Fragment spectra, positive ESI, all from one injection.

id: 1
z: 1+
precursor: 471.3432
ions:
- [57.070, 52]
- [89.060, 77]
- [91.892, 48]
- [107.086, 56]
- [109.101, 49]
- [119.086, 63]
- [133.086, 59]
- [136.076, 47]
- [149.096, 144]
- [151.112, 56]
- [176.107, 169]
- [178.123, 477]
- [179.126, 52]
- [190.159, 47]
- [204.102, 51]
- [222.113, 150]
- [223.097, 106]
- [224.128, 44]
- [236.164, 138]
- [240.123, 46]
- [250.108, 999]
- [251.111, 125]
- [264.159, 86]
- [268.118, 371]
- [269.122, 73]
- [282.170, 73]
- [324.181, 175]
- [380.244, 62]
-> Tentative composition C25H47N2O6+. Confidence 0.50. Retention time: 335 s.
Peak formulas, by exact mass: 57.070 C4H9+ | 107.086 C8H11+ | 109.101 C8H13+ | 119.086 C9H11+ | 136.076 C8H10NO+ | 149.096 C10H13O+ | 151.112 C10H15O+ | 176.107 C11H14NO+ | 178.123 C11H16NO+ | 190.159 C13H20N+ | 204.102 C12H14NO2+ | 222.113 C12H16NO3+ | 223.097 C12H15O4+ | 224.128 C12H18NO3+ | 236.164 C14H22NO2+ | 240.123 C12H18NO4+ | 250.108 C13H16NO4+ | 282.170 C15H24NO4+ (loss of C10H23NO2)

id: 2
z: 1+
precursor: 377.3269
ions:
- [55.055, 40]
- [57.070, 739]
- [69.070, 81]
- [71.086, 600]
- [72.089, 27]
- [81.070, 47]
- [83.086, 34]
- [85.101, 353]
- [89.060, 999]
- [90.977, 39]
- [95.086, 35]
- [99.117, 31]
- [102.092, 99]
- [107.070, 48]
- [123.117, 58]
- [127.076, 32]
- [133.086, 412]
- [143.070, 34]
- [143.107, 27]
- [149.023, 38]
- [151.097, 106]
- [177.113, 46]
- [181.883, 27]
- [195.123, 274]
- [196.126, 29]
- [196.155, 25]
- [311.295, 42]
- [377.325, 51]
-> [M+H]+ of C21H44O5; a weak lead is 2-[2-[2-(2-tridecoxyethoxy)ethoxy]ethoxy]ethanol, CCCCCCCCCCCCCOCCOCCOCCOCCO or something close to it. Class: Organooxygen compounds. Confidence 0.57. Retention time: 336 s.
Chance of each structure for C21H44O5 [M+H]+: 2-[2-[2-(2-tridecoxyethoxy)ethoxy]ethoxy]ethanol, CCCCCCCCCCCCCOCCOCCOCCOCCO: 57% | other: 43%
Peak formulas, by exact mass: 55.055 C4H7+ | 57.070 C4H9+ | 69.070 C5H9+ | 71.086 C5H11+ | 81.070 C6H9+ | 85.101 C6H13+ | 107.070 C4H11O3+ | 123.117 C9H15+ | 151.097 C6H15O4+ | 195.123 C8H19O5+ (loss of C13H26) | 311.295 C20H39O2+ (loss of CH6O3) | 377.325 C21H45O5+ (precursor)

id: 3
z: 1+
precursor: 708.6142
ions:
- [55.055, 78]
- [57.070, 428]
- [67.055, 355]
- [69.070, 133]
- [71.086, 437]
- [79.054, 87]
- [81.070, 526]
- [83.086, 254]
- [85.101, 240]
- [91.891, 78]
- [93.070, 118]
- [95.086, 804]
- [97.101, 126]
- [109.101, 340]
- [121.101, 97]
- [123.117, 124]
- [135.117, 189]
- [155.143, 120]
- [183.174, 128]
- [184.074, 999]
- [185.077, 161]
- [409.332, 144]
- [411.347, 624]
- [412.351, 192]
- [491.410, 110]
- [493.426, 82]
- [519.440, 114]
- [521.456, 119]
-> Small ions: 155.143 C10H19O+, 135.117 C10H15+, 123.117 C9H15+, 121.101 C9H13+, 109.101 C8H13+, 97.101 C7H13+, 95.086 C7H11+, 93.070 C7H9+, 85.101 C6H13+, 83.086 C6H11+, 81.070 C6H9+, 79.054 C6H7+, 71.086 C5H11+, 69.070 C5H9+, 67.055 C5H7+, 57.070 C4H9+, 55.055 C4H7+. Retention time: 338 s.

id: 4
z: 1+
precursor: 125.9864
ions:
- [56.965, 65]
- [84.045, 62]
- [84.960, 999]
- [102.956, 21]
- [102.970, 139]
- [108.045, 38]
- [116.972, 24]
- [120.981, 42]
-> Likely calcium adduct ion: CaC3H4NO2+. Confidence 0.65. Retention time: 341 s.

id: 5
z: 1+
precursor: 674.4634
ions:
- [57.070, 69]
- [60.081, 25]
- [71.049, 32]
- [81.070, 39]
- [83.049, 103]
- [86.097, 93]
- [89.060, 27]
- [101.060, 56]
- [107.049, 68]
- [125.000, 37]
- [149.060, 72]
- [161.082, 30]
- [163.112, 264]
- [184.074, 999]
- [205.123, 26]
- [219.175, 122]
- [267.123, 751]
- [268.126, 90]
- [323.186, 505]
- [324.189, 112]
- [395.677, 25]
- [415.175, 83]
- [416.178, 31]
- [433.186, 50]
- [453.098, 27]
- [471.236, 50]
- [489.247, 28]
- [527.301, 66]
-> Small ions: 163.112 C11H15O+, 107.049 C7H7O+, 101.060 C5H9O2+, 86.097 C5H12N+, 83.049 C5H7O+. Retention time: 344 s.

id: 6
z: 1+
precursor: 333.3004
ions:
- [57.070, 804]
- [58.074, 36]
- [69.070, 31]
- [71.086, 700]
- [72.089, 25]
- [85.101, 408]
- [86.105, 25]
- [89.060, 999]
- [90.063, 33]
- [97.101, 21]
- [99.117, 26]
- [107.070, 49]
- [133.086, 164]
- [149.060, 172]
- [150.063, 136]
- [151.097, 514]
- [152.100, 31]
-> [M+H]+ of C19H40O4; a weak lead is 2-[2-(2-tridecoxyethoxy)ethoxy]ethanol, CCCCCCCCCCCCCOCCOCCOCCO or something close to it. Class: Organooxygen compounds. Confidence 0.65. Retention time: 347 s.
Chance of each structure for C19H40O4 [M+H]+: 2-[2-(2-tridecoxyethoxy)ethoxy]ethanol, CCCCCCCCCCCCCOCCOCCOCCO: 65% | 2-[2-[2-(11-methyldodecoxy)ethoxy]ethoxy]ethanol, CC(C)CCCCCCCCCCOCCOCCOCCO: 4% | other: 31%
Peak formulas, by exact mass: 57.070 C4H9+ | 71.086 C5H11+ | 85.101 C6H13+ | 107.070 C4H11O3+ | 151.097 C6H15O4+ (loss of C13H26)

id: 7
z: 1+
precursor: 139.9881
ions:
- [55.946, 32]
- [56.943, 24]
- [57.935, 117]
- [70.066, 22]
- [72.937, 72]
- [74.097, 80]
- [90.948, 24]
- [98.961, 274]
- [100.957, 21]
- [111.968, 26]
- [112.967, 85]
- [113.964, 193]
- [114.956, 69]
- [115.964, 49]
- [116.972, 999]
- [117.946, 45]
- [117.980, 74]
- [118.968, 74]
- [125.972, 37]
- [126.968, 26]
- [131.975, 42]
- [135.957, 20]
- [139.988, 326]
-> Likely inorganic or metal-containing ion. Confidence 0.80. Retention time: 347 s.

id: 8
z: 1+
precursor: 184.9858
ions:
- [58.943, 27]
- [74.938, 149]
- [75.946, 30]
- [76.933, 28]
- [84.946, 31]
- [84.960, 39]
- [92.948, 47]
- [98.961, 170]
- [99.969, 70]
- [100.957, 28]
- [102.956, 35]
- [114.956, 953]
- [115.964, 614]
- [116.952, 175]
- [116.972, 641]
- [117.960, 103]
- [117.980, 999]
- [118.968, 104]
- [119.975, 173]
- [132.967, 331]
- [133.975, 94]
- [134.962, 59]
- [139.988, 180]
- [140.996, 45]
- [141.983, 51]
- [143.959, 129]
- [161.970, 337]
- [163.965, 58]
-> Likely inorganic or metal-containing ion. Confidence 0.80. Retention time: 347 s.

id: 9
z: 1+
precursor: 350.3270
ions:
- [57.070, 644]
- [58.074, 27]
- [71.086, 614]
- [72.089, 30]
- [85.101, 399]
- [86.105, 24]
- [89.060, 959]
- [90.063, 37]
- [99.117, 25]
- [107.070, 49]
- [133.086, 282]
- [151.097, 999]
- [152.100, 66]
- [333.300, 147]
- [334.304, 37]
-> [M+NH4]+ of C19H40O4; a weak lead is 2-[2-(2-tridecoxyethoxy)ethoxy]ethanol, CCCCCCCCCCCCCOCCOCCOCCO or something close to it. Class: Organooxygen compounds. Confidence 0.59. Retention time: 348 s.
Chance of each structure for C19H40O4 [M+NH4]+: 2-[2-(2-tridecoxyethoxy)ethoxy]ethanol, CCCCCCCCCCCCCOCCOCCOCCO: 59% | 2-[2-[2-(11-methyldodecoxy)ethoxy]ethoxy]ethanol, CC(C)CCCCCCCCCCOCCOCCOCCO: 7% | other: 34%
Peak formulas, by exact mass: 57.070 C4H9+ | 71.086 C5H11+ | 85.101 C6H13+ | 107.070 C4H11O3+ | 151.097 C6H15O4+ (loss of C13H29N) | 333.300 C19H41O4+ (loss of NH3)

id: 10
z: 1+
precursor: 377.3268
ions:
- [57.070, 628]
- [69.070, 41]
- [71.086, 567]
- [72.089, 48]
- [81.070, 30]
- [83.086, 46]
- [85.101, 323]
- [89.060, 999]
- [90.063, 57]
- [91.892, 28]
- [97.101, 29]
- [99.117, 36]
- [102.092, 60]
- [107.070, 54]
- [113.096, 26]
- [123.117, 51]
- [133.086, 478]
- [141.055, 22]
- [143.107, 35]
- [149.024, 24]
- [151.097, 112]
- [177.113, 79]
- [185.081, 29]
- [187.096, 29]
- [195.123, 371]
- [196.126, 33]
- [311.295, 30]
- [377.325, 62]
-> [M+H]+ of C21H44O5; a weak lead is 2-[2-[2-(2-tridecoxyethoxy)ethoxy]ethoxy]ethanol, CCCCCCCCCCCCCOCCOCCOCCOCCO or something close to it. Class: Organooxygen compounds. Confidence 0.57. Retention time: 348 s.
Chance of each structure for C21H44O5 [M+H]+: 2-[2-[2-(2-tridecoxyethoxy)ethoxy]ethoxy]ethanol, CCCCCCCCCCCCCOCCOCCOCCOCCO: 57% | other: 43%
Peak formulas, by exact mass: 57.070 C4H9+ | 69.070 C5H9+ | 71.086 C5H11+ | 83.086 C6H11+ | 85.101 C6H13+ | 107.070 C4H11O3+ | 123.117 C9H15+ | 151.097 C6H15O4+ | 195.123 C8H19O5+ (loss of C13H26) | 377.325 C21H45O5+ (precursor)

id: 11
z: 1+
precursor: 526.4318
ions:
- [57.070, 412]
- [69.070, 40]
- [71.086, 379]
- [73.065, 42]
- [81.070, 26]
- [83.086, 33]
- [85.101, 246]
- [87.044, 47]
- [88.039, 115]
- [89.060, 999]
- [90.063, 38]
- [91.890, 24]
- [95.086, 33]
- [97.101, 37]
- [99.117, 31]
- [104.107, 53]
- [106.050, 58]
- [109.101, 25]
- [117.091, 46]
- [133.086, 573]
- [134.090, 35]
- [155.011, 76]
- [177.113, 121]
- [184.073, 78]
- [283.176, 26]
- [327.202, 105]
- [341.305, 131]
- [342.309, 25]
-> [M+NH4]+ of C27H56O8; a weak lead is CCCCCCCCCCCCCOCCOCCOCCOCCOCCOCCOCCO or something close to it. Class: Organooxygen compounds. Confidence 0.67. Retention time: 349 s.
Chance of each structure for C27H56O8 [M+NH4]+: CCCCCCCCCCCCCOCCOCCOCCOCCOCCOCCOCCO: 67% | CC(C)CCCCCCCCCCOCCOCCOCCOCCOCCOCCOCCO: 4% | other: 29%
Peak formulas, by exact mass: 57.070 C4H9+ | 69.070 C5H9+ | 71.086 C5H11+ | 73.065 C4H9O+ | 85.101 C6H13+ | 87.044 C4H7O2+ | 117.091 C6H13O2+ | 327.202 C14H31O8+ (loss of C13H29N)

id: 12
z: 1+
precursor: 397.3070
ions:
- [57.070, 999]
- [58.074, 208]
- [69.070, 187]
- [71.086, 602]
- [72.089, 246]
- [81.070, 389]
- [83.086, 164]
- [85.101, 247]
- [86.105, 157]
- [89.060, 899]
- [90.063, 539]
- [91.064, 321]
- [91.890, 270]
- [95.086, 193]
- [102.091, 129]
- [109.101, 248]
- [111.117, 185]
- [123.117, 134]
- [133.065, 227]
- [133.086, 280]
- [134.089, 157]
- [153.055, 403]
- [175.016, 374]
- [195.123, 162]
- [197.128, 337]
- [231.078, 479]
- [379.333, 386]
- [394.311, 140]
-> Small ions: 153.055 C8H9O3+, 133.086 C6H13O3+, 123.117 C9H15+, 111.117 C8H15+, 109.101 C8H13+, 102.091 C5H12NO+, 95.086 C7H11+, 89.060 C4H9O2+, 85.101 C6H13+, 83.086 C6H11+, 81.070 C6H9+, 71.086 C5H11+, 69.070 C5H9+. Retention time: 350 s.

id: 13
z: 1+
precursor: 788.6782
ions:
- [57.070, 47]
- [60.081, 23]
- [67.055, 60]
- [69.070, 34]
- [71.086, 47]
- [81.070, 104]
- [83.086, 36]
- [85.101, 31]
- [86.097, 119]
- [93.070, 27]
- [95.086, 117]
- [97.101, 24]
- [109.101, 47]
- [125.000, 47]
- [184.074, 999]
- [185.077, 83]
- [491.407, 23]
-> Small ions: 95.086 C7H11+, 86.097 C5H12N+, 81.070 C6H9+, 67.055 C5H7+. Retention time: 350 s.

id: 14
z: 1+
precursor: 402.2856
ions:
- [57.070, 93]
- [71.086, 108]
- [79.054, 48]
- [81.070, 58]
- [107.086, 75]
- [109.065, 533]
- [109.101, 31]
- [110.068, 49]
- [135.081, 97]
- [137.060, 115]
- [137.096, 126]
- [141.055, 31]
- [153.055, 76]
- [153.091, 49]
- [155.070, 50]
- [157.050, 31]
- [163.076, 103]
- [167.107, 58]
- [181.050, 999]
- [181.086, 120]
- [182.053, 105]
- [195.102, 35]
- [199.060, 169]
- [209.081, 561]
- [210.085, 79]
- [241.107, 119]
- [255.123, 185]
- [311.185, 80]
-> Ion C21H40NO6+, likely [M+NH4]+ of C21H36O6; structure open. A better scan would help confirm this. Confidence 0.91. Retention time: 351 s.
Chance of each structure for C21H36O6 [M+NH4]+: tributyl cyclohexane-1,2,4-tricarboxylate, CCCCOC(=O)C1CCC(C(=O)OCCCC)C(C(=O)OCCCC)C1: 20% | tributyl cyclohexane-1,2,3-tricarboxylate, CCCCOC(=O)C1CCCC(C(=O)OCCCC)C1C(=O)OCCCC: 12% | tributyl cyclohexane-1,3,5-tricarboxylate, CCCCOC(=O)C1CC(C(=O)OCCCC)CC(C(=O)OCCCC)C1: 10% | tris(2-methylpropyl) cyclohexane-1,2,3-tricarboxylate, CC(C)COC(=O)C1CCCC(C(=O)OCC(C)C)C1C(=O)OCC(C)C: 8% | tris(2-methylpropyl) cyclohexane-1,3,5-tricarboxylate, CC(C)COC(=O)C1CC(C(=O)OCC(C)C)CC(C(=O)OCC(C)C)C1: 6% | other: 44%
Peak formulas, by exact mass: 57.070 C4H9+ | 71.086 C5H11+ | 79.054 C6H7+ | 81.070 C6H9+ | 107.086 C8H11+ | 109.065 C7H9O+ | 135.081 C9H11O+ | 137.060 C8H9O2+ | 137.096 C9H13O+ | 153.055 C8H9O3+ | 153.091 C9H13O2+ | 155.070 C8H11O3+ | 163.076 C10H11O2+ | 167.107 C10H15O2+ | 181.050 C9H9O4+ | 181.086 C10H13O3+ | 199.060 C9H11O5+ | 209.081 C11H13O4+ (loss of C10H27NO2)

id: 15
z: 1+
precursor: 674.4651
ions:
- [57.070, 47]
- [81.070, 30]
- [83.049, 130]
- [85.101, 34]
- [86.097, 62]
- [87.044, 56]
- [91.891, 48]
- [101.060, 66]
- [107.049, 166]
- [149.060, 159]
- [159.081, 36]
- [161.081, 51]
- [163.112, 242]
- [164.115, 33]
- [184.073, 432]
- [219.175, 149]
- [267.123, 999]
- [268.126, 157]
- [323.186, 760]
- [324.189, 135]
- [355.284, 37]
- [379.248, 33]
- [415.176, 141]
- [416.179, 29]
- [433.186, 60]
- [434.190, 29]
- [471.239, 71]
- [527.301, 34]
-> Small ions: 163.112 C11H15O+, 161.081 C7H13O4+, 107.049 C7H7O+, 101.060 C5H9O2+, 87.044 C4H7O2+, 86.097 C5H12N+, 83.049 C5H7O+. Retention time: 356 s.

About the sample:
Organism or sample type: Mus musculus
Acquired on: Q Exactive
Study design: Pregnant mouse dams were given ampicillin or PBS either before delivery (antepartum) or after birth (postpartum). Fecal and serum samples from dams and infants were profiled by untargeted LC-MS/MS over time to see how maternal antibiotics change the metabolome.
Method: C18 positive mode DDA Q Exactive
Dataset: Maternal Infant Mouse Antibiotics
